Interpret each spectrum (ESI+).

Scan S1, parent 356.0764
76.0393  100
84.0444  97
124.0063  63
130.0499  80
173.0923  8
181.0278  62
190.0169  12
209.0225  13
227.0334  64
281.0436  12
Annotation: [M+H]+ of C10H17N3O9S; probably Glutathionesulfonic acid, NC(CCC(=O)NC(CS(=O)(=O)O)C(=O)NCC(=O)O)C(=O)O or a near isomer. Class: Carboxylic acids and derivatives. (p = 0.75). RT 0.8 min.
Peaks: m/z 76.0393 C2H6NO2+; m/z 84.0444 C4H6NO+; m/z 124.0063 C2H6NO3S+; m/z 130.0499 C5H8NO3+; m/z 173.0923 C7H13N2O3+; m/z 181.0278 C4H9N2O4S+; m/z 190.0169 C6H8NO4S+; m/z 209.0225 C5H9N2O5S+; m/z 227.0334 C5H11N2O6S+; m/z 281.0436 C8H13N2O7S+ (C2H5NO2 lost)
Chance of each structure for C10H17N3O9S [M+H]+: Glutathionesulfonic acid, NC(CCC(=O)NC(CS(=O)(=O)O)C(=O)NCC(=O)O)C(=O)O, p=0.75; not listed, p=0.25

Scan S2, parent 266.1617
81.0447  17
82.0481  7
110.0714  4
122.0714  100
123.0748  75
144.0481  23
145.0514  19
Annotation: Ion formula probably C12H20N5O2+. Another ion of the same compound would help confirm this. (p = 0.89). RT 0.7 min.
Peaks: m/z 81.0447 C4H5N2+; m/z 110.0714 C5H8N3+; m/z 122.0714 C6H8N3+; m/z 145.0514 C7H5N4+

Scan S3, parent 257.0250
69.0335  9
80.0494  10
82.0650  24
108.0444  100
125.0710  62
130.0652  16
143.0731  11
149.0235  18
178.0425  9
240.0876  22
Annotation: Candidate ion formulas, none certain: C11H11Cl2N2O+, score 0.49. Small ions: 69.0335 C4H5O+. RT 0.9 min.

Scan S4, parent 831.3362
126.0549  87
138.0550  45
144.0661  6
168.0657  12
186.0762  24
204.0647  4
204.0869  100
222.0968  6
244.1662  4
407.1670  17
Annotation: Likely formula C32H54N4O21 ([M+H]+, ion C32H55N4O21+). Class: Organooxygen compounds. (p = 0.92). RT 0.9 min.
Peaks: m/z 126.0549 C6H8NO2+; m/z 138.0550 C7H8NO2+; m/z 144.0661 C6H10NO3+; m/z 168.0657 C8H10NO3+; m/z 186.0762 C8H12NO4+; m/z 204.0869 C8H14NO5+; m/z 222.0968 C8H16NO6+; m/z 244.1662 C11H22N3O3+; m/z 407.1670 C16H27N2O10+
Chance of each structure for C32H54N4O21 [M+H]+: N,N',N'',N'''-tetraacetylchitotetraose, CC(=O)NC1C(O)OC(CO)C(OC2OC(CO)C(OC3OC(CO)C(OC4OC(CO)C(O)C(O)C4NC(C)=O)C(O)C3NC(C)=O)C(O)C2NC(C)=O)C1O, p=0.15; beta-GalpNAc-(1->4)-GlcpNAc-(1->3)-GalpNAc-(1->4)-GlcpNAc, CC(=O)NC1C(O)OC(CO)C(OC2OC(CO)C(O)C(OC3OC(CO)C(OC4OC(CO)C(O)C(O)C4NC(C)=O)C(O)C3NC(C)=O)C2NC(C)=O)C1O, p=0.03; not listed, p=0.82

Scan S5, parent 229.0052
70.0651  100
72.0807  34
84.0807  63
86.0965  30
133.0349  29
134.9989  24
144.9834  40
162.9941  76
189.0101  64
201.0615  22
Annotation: Not annotated. RT 0.7 min.

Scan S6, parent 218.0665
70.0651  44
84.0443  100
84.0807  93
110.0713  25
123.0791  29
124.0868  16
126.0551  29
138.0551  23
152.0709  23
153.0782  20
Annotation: Likely formula C8H11NO6 ([M+H]+, ion C8H12NO6+). (p = 0.84). RT 0.9 min.
Peaks: m/z 70.0651 C4H8N+; m/z 84.0443 C4H6NO+; m/z 84.0807 C5H10N+; m/z 126.0551 C6H8NO2+ (C2H4O4 lost); m/z 138.0551 C7H8NO2+ (CH4O4 lost)

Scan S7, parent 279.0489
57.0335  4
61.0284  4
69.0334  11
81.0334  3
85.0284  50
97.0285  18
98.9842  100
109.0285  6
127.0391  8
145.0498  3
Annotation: Tentatively O=P(O)(O)OC(O)C(O)C(O)C(O)C(O)CO (C6H15O10P, [M+H]+). Class: Organic phosphoric acids and derivatives. (p = 0.54). RT 0.8 min.
Peaks: m/z 61.0284 C2H5O2+; m/z 69.0334 C4H5O+; m/z 85.0284 C4H5O2+; m/z 97.0285 C5H5O2+; m/z 98.9842 H4O4P+; m/z 109.0285 C6H5O2+; m/z 127.0391 C6H7O3+
Chance of each structure for C6H15O10P [M+H]+: O=P(O)(O)OC(O)C(O)C(O)C(O)C(O)CO, p=0.54; not listed, p=0.46

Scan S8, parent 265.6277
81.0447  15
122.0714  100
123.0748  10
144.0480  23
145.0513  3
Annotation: Unassigned. RT 0.7 min.

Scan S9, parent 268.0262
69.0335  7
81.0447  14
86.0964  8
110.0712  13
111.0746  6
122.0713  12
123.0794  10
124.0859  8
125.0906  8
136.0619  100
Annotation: Small ions: 136.0619 C5H6N5+, 69.0335 C4H5O+. Commonly read as 136.0619 (protonated adenine), though other structures fit. RT 0.8 min.

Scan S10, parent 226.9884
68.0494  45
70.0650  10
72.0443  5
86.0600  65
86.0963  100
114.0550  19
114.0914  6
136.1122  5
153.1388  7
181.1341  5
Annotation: Unknown. RT 0.7 min.

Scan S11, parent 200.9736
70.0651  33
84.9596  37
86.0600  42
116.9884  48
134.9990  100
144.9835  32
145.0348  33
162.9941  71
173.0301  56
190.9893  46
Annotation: No confident match or formula. RT 0.7 min.

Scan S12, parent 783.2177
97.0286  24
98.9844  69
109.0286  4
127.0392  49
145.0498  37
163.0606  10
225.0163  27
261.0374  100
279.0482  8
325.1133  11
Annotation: Small ions: 145.0498 C6H9O4+, 127.0392 C6H7O3+, 97.0286 C5H5O2+. RT 0.8 min.

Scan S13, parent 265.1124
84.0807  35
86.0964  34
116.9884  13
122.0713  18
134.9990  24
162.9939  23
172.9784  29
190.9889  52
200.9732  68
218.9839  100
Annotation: Ion formula C12H17N4OS+; adduct and structure open. This scan alone may not settle the call. Much of the strong signal is not assigned to this ion. RT 0.7 min.

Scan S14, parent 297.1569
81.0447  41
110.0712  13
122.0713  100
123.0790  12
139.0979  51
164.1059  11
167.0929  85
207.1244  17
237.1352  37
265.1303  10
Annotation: Ion formula probably C13H21N4O4+. Another ion of the same compound would help confirm this. (p = 0.57). RT 0.9 min.
Peaks: m/z 81.0447 C4H5N2+; m/z 110.0712 C5H8N3+; m/z 122.0713 C6H8N3+; m/z 123.0790 C6H9N3+•; m/z 139.0979 C6H11N4+; m/z 164.1059 C8H12N4+•; m/z 167.0929 C7H11N4O+; m/z 207.1244 C10H15N4O+ (C3H6O3 lost); m/z 237.1352 C11H17N4O2+ (C2H4O2 lost); m/z 265.1303 C12H17N4O3+ (CH4O lost)

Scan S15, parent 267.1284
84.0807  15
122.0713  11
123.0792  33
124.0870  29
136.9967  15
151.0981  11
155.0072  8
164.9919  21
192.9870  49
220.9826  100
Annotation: Ion formula probably C12H19N4OS+. This scan alone may not settle the call. Much of the strong signal is not assigned to this ion. RT 0.7 min.

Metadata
Species: Escherichia coli
Mass spectrometer: Orbitrap ID-X
Preparation in this study: Culture extracts made by butanol extraction, XAD resin adsorption or methanol pellet extraction; non-targeted LC-MS/MS on an Orbitrap ID-X.
Study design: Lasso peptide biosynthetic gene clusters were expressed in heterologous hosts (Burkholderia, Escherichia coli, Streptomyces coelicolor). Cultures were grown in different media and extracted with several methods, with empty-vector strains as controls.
Method: Orbitrap ID-X LC-MS/MS
Extract: XAD resin
Data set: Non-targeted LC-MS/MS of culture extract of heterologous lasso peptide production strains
